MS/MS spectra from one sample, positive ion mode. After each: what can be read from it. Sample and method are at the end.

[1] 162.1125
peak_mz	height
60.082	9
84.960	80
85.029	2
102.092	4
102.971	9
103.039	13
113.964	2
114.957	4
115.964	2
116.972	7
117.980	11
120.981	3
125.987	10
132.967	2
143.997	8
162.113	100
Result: The ion is C7H16NO3+. Observed at 3.1 min.

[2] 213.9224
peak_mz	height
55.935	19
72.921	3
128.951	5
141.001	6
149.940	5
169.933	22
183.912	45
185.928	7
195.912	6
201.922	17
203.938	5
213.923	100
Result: Reads as inorganic or metal-containing ion. (p = 0.80). Observed at 3.2 min.

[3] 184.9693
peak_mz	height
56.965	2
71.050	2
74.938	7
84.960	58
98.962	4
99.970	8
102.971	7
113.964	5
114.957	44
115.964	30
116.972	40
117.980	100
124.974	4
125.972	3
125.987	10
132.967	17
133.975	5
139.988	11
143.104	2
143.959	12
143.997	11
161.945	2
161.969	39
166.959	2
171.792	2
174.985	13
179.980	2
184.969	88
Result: Reads as inorganic or metal-containing ion. (p = 0.80). Observed at 3.1 min.

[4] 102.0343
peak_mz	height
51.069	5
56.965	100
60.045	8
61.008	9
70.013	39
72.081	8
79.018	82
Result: Formula: undetermined. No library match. Observed at 3.0 min.

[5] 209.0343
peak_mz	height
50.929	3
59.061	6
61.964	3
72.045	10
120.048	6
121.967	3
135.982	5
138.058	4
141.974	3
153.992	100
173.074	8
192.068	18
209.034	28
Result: Fragments with one fitting formula: 72.045 C3H6NO+, 59.061 C2H7N2+. Formula: undetermined. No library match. Observed at 3.0 min.

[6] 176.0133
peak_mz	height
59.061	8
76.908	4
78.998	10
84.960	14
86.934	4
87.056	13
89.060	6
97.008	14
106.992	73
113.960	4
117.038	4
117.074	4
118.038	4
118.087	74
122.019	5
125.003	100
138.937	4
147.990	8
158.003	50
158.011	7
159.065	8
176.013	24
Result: Losses from the precursor: H2O to 158.003. Formula: undetermined. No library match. Observed at 3.1 min.

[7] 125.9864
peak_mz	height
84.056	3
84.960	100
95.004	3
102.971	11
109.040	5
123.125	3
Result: Reads as calcium adduct ion (CaC3H4NO2+). A better scan would help confirm this. (p = 0.84). Observed at 3.1 min.

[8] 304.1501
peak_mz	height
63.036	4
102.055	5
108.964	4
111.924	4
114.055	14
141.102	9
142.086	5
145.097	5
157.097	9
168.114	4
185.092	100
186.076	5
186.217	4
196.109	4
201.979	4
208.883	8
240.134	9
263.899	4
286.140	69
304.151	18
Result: Likely Nicotianamine, NC(CCNC(CCN1CCC1C(=O)O)C(=O)O)C(=O)O (C12H21N3O6, [M+H]+). Likely class: Carboxylic acids and derivatives. (p = 0.74). Observed at 3.1 min.
Peak assignments: 304.151 precursor | 286.140 C12H20N3O5+ (H2O lost) | 196.109 C9H14N3O2+ | 185.092 C8H13N2O3+ | 168.114 C8H14N3O+ | 157.097 C7H13N2O2+ | 145.097 C6H13N2O2+ | 142.086 C7H12NO2+ | 141.102 C7H13N2O+ | 114.055 C5H8NO2+ (piece *CN1CCC1C(=O)O) | 102.055 C4H8NO2+
Possible structures for C12H21N3O6 [M+H]+ (probability): Nicotianamine, NC(CCNC(CCN1CCC1C(=O)O)C(=O)O)C(=O)O, p=0.74 | none of these, p=0.26

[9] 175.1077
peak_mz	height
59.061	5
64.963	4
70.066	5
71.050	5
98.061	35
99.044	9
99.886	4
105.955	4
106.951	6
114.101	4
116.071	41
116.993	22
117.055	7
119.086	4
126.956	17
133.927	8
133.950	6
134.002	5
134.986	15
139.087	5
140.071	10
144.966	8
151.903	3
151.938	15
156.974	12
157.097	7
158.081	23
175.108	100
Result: C7H15N2O3+; most likely C7H14N2O3 as [M+H]+. No structure assigned. (p = 0.83). Observed at 3.1 min.
Peak assignments: 175.108 precursor | 158.081 C7H12NO3+ (NH3 lost) | 157.097 C7H13N2O2+ (H2O lost) | 140.071 C7H10NO2+ (H2O + NH3 lost) | 139.087 C7H11N2O+ (2 H2O lost) | 117.055 C5H9O3+ (C2H6N2 lost) | 116.071 C5H10NO2+ (C2H5NO lost) | 99.044 C5H7O2+ (C2H8N2O lost) | 98.061 C5H8NO+ (C2H7NO2 lost) | 71.050 C4H7O+ | 70.066 C4H8N+ | 59.061 C2H7N2+

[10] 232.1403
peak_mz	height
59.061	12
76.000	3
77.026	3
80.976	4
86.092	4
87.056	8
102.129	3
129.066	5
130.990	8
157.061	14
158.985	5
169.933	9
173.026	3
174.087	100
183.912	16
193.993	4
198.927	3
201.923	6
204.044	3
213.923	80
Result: Fragments with one fitting formula: 174.087 C6H12N3O3+, 157.061 C6H9N2O3+, 87.056 C3H7N2O+, 59.061 C2H7N2+. Formula: undetermined. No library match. Observed at 3.1 min.

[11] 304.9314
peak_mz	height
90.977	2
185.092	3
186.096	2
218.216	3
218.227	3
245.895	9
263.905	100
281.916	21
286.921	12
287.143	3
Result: Reads as inorganic or metal-containing ion. (p = 0.80). Observed at 3.1 min.

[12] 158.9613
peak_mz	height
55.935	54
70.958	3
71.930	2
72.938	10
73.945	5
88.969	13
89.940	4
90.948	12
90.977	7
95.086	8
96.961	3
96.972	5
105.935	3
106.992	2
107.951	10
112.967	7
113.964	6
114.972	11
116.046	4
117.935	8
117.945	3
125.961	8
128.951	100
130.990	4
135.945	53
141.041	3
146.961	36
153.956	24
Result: Reads as inorganic or metal-containing ion. (p = 0.80). Observed at 3.1 min.

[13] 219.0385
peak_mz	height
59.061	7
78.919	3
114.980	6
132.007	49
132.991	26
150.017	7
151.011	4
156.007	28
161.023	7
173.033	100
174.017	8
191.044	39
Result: Losses from the precursor: CO to 191.044, CH2O2 to 173.033. Fragments with one fitting formula: 59.061 C2H7N2+. Formula: undetermined. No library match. Observed at 3.0 min.

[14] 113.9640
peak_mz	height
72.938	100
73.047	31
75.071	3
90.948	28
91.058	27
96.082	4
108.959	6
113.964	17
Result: Reads as iron adduct ion (FeC2H4NO+). (p = 0.97). Observed at 3.1 min.

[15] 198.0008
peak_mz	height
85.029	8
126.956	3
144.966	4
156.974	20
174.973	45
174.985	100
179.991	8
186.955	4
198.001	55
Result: Reads as inorganic or metal-containing ion. (p = 0.80). Observed at 3.1 min.

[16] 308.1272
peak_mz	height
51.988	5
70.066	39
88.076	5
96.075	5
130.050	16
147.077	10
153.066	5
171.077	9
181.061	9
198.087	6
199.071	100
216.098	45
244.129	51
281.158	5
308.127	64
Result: Ranked ion formulas (unconfirmed): C11H22N3O5S+ (88% of fragment height). The first would be C11H21N3O5S as [M+H]+. Under C11H22N3O5S+: main product ions: 244.129 C10H18N3O4+, 216.098 C8H14N3O4+, 199.071 C8H11N2O4+, 198.087 C8H12N3O3+, 181.061 C8H9N2O3+, 171.077 C7H11N2O3+, 153.066 C7H9N2O2+, 147.077 C5H11N2O3+, 130.050 C5H8NO3+, 88.076 C4H10NO+, 70.066 C4H8N+. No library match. Observed at 3.1 min.

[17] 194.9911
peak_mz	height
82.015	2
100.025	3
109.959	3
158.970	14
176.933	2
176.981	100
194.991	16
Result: Reads as inorganic or metal-containing ion. (p = 0.80). Observed at 3.1 min.

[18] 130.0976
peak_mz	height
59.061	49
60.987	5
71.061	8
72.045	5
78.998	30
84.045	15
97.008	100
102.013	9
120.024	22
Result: The ion is C5H12N3O+. A better scan would help confirm this. Some main peaks are unassigned, so the spectrum may be mixed. Observed at 3.0 min.

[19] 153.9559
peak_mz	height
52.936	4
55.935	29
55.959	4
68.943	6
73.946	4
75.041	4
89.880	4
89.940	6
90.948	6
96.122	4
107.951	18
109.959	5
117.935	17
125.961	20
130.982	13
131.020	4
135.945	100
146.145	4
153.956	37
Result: Reads as inorganic or metal-containing ion. (p = 0.80). Observed at 3.1 min.

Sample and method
Species: Spodoptera frugiperda fed on Gossypium (cotton)
Mass spectrometer: Q Exactive
Preparation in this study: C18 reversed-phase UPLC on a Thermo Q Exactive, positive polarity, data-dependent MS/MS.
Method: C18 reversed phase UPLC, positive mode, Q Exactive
Material: larval faeces
Dataset: Massive Cotton pos gutcontent faeces
